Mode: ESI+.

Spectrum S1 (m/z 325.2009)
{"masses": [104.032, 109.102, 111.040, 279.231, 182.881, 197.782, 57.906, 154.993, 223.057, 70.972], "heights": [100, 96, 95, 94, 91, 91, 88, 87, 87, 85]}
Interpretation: Ion formula probably C18H29O5+. The call may need more than this one scan. Much of the strong signal is not assigned to this ion. It comes off at 11.1 min. CE 30.

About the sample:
Organism or sample type: Caenorhabditis elegans
Instrument: Thermo Orbitrap ID-X Tribrid
Sample: time: day 1 adult; method: positive mode lipidomics, C18; genotype: wild type; material: whole worms (day 1 adults); medium: NGM plates with OP50, 51 mM NaCl; chromatography: Reversed phase; Thermo Accucore Vanquish C18+ UHPLC (100 x 2.1mm, 1.5um)
Project: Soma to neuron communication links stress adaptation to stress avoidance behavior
